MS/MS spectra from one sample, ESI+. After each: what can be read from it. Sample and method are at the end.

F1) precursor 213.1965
strong (>30%): 73.040 [C2H5N2O+] 213.197 [C12H25N2O+ (precursor)]
medium (5-30%): 195.139 95.086 [C7H11+] 83.086 [C6H11+] 137.096 61.040 121.101 [C9H13+ (C3H12N2O lost)] 109.101 [C8H13+] 149.133 [C11H17+ (CH8N2O lost)] 88.076 [C4H10NO+] 81.070 [C6H9+] 97.065 [C6H9O+] 119.086 97.101 [C7H13+] 55.055 [C4H7+] 123.081 107.086 [C8H11+] 111.081 [C7H11O+] 177.128 109.065 [C7H9O+] 85.065 [C5H9O+] 69.070 [C5H9+] 161.132 135.117 [C10H15+ (C2H10N2O lost)]
weak (<5%): 179.144 99.044 67.055 [C5H7+]
Identity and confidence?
Ion C12H25N2O+, likely [M+H]+ of C12H24N2O; structure open. Retention time: 221 s.

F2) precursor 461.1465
strong (>30%): 389.089 [C18H15ClN6NaO+ (C4H8O lost)] 361.083 [C18H15ClN4NaO+] 332.069 [C16H12ClN5Na+]
medium (5-30%): 461.147 [C22H23ClN6NaO2+ (precursor)] 390.092 362.086 363.080 346.072 [C18H14ClN3NaO+] 391.086 207.092 333.072 404.127 343.072
weak (<5%): 334.066 433.140 229.074 415.130 154.998 347.076 227.056 348.069 405.130 406.124 434.142 179.086 91.892 208.096 163.112
What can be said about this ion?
Ion formula probably C22H23ClN6NaO2+. Retention time: 220 s.

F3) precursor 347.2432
strong (>30%): 275.201 [C18H27O2+ (H8O4 lost)] 293.211 [C18H29O3+ (3 H2O lost)]
medium (5-30%): 276.204 81.070 [C6H9+] 95.086 [C7H11+] 121.102 [C9H13+] 109.101 [C8H13+] 125.096 [C8H13O+] 294.214 107.086 [C8H11+] 149.096 [C10H13O+] 133.102 [C10H13+] 159.117 [C12H15+] 67.055 [C5H7+] 93.070 [C7H9+] 173.118 [C9H17O3+] 285.124 145.102 [C11H13+] 257.190 [C18H25O+ (H10O5 lost)] 153.091 [C9H13O2+] 239.180 311.223 [C18H31O4+ (2 H2O lost)] 155.107 [C9H15O2+] 123.081 [C8H11O+] 161.133 [C12H17+] 257.129 97.101 [C7H13+] 173.133 [C13H17+]
Identity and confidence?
Ion C18H35O6+, likely [M+H]+ of C18H34O6; structure open. Retention time: 222 s.
Candidates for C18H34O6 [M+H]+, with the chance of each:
  30% Phloionic acid, O=C(O)CCCCCCCC(O)C(O)CCCCCCCC(=O)O
  70% something else

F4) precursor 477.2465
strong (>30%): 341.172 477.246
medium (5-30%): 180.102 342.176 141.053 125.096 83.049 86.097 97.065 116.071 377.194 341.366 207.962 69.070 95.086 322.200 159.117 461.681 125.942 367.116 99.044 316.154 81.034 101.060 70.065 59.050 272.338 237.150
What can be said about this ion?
Ion formula probably C26H37O8+. A better scan would help confirm this. Retention time: 216 s.

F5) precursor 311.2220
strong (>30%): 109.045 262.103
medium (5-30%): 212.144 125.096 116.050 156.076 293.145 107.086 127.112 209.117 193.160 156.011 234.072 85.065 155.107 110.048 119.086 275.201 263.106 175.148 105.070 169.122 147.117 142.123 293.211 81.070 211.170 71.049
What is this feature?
Ion formula probably C18H31O4+. Some main peaks are unassigned, so the spectrum may be mixed. Retention time: 217 s.

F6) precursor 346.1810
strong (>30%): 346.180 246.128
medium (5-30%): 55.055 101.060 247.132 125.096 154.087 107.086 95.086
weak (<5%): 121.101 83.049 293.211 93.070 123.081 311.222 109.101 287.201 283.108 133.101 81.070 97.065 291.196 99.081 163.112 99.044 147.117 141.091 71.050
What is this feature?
Candidate ion formulas, none certain: C23H24NO2+ 0.56. Assuming C23H24NO2+: assigned ions: 246.128 C18H16N+, 163.112 C11H15O+, 154.087 C8H12NO2+, 147.117 C11H15+, 141.091 C8H13O2+, 133.101 C10H13+, 125.096 C8H13O+, 123.081 C8H11O+, 121.101 C9H13+, 109.101 C8H13+, 107.086 C8H11+, 101.060 C5H9O2+, 99.081 C6H11O+, 99.044 C5H7O2+, 97.065 C6H9O+, 95.086 C7H11+, 93.070 C7H9+, 83.049 C5H7O+, 81.070 C6H9+, 71.050 C4H7O+, 55.055 C4H7+. Retention time: 218 s.

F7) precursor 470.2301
strong (>30%): 345.145 [C18H21N2O5+] 287.139 [C16H19N2O3+] 347.160 [C18H23N2O5+] 346.151 180.102 [C10H14NO2+] 329.150 [C18H21N2O4+]
medium (5-30%): 83.086 [C6H11+] 269.128 [C16H17N2O2+] 126.092 [C7H12NO+] 330.133 [C18H20NO5+] 412.223 [C23H30N3O4+ (C2H2O2 lost)] 55.055 [C4H7+] 273.124 [C15H17N2O3+] 302.139 [C17H20NO4+] 241.134 [C15H17N2O+] 311.139 [C18H19N2O3+] 86.097 [C5H12N+] 166.087 [C9H12NO2+] 81.070 [C6H9+] 91.891 225.074 284.128 [C17H18NO3+] 81.034 [C5H5O+] 162.091 [C10H12NO+]
weak (<5%): 304.155 [C17H22NO4+] 133.101 [C10H13+] 454.233 95.086 [C7H11+]
Best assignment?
Ion formula probably C25H32N3O6+. Retention time: 215 s.

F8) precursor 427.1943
strong (>30%): 427.194 [C25H31O4S+ (precursor)] 99.081 [C6H11O+]
medium (5-30%): 255.174 [C18H23O+] 273.185 [C18H25O2+] 185.097 [C13H13O+] 187.112 [C13H15O+] 169.101 [C13H13+] 253.159 [C18H21O+] 185.133 [C14H17+] 301.192 145.101 [C11H13+] 143.086 [C11H11+] 147.081 [C10H11O+] 211.149 [C16H19+] 161.096 [C11H13O+] 81.070 [C6H9+] 213.127 [C15H17O+] 157.101 [C12H13+] 211.094 133.065 [C9H9O+] 173.133 [C13H17+] 131.086 [C10H11+] 136.076 183.063 171.117 [C13H15+] 133.101 [C10H13+] 69.034 [C4H5O+] 173.096 [C12H13O+]
What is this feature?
Ion formula probably C25H31O4S+. Retention time: 219 s.
Candidates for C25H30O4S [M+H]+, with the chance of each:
  46% Mespirenone, CC(=O)SC1CC2=CC(=O)C=CC2(C)C2CCC3(C)C(C4CC4C34CCC(=O)O4)C12
  54% something else

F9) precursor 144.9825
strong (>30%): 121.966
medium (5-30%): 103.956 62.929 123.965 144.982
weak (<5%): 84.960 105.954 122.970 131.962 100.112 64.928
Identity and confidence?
Likely inorganic or metal-containing ion. Retention time: 214 s.

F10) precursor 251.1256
strong (>30%): 251.126 [C12H20NaO4+ (precursor)]
medium (5-30%): 121.101 [C9H13+]
weak (<5%): 123.081 [C8H11O+] 233.165 235.133 229.075 99.044 [C5H7O2+] 105.070 [C8H9+] 59.050 [C3H7O+] 107.086 [C8H11+] 93.070 [C7H9+] 59.074
What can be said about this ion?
Tentatively the lipid FA 12:2;O2 (C12H20O4, [M+Na]+). This ion alone may not settle the call. Retention time: 221 s.

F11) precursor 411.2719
strong (>30%): 411.272 [C21H40NaO6+ (precursor)]
medium (5-30%): 351.251 [C19H36NaO4+ (C2H4O2 lost)]
weak (<5%): 352.255 305.150 287.139 81.070 [C6H9+] 107.086 [C8H11+] 125.096 [C8H13O+] 99.044 [C5H7O2+] 91.890 105.070 [C8H9+] 91.893 223.086 107.049 [C7H7O+] 109.101 [C8H13+] 95.085 [C7H11+] 71.086 [C5H11+] 133.102 [C10H13+] 245.129 99.080 [C6H11O+] 393.262 [C21H38NaO5+ (H2O lost)] 163.112 [C11H15O+] 123.081 [C8H11O+] 155.086 [C12H11+] 119.086 [C9H11+] 127.076 [C7H11O2+] 81.034 [C5H5O+] 151.112 [C10H15O+]
What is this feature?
Ion C21H40NaO6+, likely [M+Na]+ of C21H40O6; structure open. A better scan would help confirm this. Retention time: 215 s.

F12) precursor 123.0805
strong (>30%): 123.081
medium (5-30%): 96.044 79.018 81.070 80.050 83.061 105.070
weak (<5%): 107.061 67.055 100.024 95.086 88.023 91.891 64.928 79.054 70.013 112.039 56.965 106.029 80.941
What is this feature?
Ion C8H11O+, likely [M+H]+ of C8H10O; structure open. Retention time: 220 s.

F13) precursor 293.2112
strong (>30%): 157.050 171.138 [C10H19O2+] 168.102
medium (5-30%): 275.201 [C18H27O2+ (H2O lost)] 95.086 [C7H11+] 293.209 [C18H29O3+ (precursor)] 81.070 [C6H9+] 119.086 [C9H11+] 149.060 [C9H9O2+] 108.081 121.101 [C9H13+] 90.977 83.086 [C6H11+] 123.081 [C8H11O+] 203.092 67.055 [C5H7+] 93.070 [C7H9+] 107.086 [C8H11+] 151.112 [C10H15O+] 129.019 133.101 [C10H13+] 120.045 147.117 [C11H15+] 91.054 [C7H7+] 149.096 [C10H13O+] 145.102 [C11H13+] 109.102 [C8H13+] 137.097 [C9H13O+]
Identity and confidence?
The ion is C18H29O3+. Retention time: 222 s.

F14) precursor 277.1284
strong (>30%): 157.050 [C7H9O4+]
medium (5-30%): 99.044 [C5H7O2+] 133.050 [C5H9O4+] 171.138 [C10H19O2+] 129.018 [C5H5O4+] 158.053 105.019 [C3H5O4+]
weak (<5%): 86.097 139.003 115.039 123.081 125.097 203.092 100.048 97.065 80.948 101.060 107.086 119.086 157.013 149.133 95.086 115.076 241.144 109.102 81.070 159.117 221.019
Identity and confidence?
[M+H]+ of C12H20O7; probably Triethyl citrate, CCOC(=O)CC(O)(CC(=O)OCC)C(=O)OCC or a near isomer. Retention time: 221 s.
Candidates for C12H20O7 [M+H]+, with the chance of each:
  36% Triethyl citrate, CCOC(=O)CC(O)(CC(=O)OCC)C(=O)OCC
  64% something else

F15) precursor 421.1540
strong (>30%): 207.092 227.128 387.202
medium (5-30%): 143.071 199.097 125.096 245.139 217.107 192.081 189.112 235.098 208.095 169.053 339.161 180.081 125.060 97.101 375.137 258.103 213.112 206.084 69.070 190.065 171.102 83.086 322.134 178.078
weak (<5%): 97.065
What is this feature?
[M+H]+ of C22H21ClN6O; probably Losartan Carboxaldehyde, CCCCc1nc(Cl)c(C=O)n1Cc1ccc(-c2ccccc2-c2nn[nH]n2)cc1 or a near isomer. Retention time: 220 s.

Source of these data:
Organism: Homo sapiens
MS platform: Q Exactive
Study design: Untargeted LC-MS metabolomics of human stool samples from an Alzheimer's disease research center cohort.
Run details: material: stool
Data set: U19 Stanford ADRC Samples
